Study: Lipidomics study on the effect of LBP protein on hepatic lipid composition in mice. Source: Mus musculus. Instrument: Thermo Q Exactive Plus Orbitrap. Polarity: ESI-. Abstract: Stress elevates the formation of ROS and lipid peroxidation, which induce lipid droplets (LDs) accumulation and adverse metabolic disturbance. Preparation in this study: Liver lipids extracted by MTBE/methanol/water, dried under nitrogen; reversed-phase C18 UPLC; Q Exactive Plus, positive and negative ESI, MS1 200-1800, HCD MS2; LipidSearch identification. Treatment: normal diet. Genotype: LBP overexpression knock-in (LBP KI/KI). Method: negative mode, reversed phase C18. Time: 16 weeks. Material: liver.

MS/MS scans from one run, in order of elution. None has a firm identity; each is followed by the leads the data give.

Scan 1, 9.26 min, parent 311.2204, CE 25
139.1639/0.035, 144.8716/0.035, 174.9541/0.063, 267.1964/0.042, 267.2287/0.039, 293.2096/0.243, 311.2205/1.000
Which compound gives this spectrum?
Ion C18H31O4-, likely [M-H]- of C18H32O4; structure open. Class: Fatty Acyls. This scan alone may not settle the call.
Peaks: 293.2096: C18H29O3-; 311.2205: precursor

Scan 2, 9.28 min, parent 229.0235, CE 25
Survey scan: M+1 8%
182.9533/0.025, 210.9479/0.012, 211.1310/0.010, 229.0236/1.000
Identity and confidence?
Likely inorganic or metal-containing ion. This scan alone may not settle the call.

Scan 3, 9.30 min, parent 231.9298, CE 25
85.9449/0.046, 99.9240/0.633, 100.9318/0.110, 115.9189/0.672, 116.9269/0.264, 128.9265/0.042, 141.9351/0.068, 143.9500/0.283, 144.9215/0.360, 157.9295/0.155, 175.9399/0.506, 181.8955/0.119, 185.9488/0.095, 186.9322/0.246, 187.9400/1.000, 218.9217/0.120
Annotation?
Likely inorganic or metal-containing ion.

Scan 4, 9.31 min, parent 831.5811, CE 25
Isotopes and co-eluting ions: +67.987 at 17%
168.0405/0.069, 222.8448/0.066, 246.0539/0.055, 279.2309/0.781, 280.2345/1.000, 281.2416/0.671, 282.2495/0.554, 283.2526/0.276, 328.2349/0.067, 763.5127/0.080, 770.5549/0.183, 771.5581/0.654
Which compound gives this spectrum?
Losses from the precursor: C2H4O2 to 771.5581. Formula: undetermined. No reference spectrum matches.

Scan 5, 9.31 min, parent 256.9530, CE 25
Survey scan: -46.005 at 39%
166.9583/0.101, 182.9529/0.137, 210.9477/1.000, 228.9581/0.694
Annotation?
Likely inorganic or metal-containing ion.

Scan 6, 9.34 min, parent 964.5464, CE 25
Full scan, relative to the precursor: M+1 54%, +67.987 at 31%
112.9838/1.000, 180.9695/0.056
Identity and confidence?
Ion formula probably C49H82F3NO12P-. This ion alone may not settle the call.

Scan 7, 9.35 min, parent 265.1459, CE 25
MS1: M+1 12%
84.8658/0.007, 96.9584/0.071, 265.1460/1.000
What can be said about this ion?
Likely inorganic or metal-containing ion. This scan alone may not settle the call.

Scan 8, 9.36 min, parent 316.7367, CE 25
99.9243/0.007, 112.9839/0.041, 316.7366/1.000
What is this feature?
Likely inorganic or metal-containing ion. This scan alone may not settle the call.
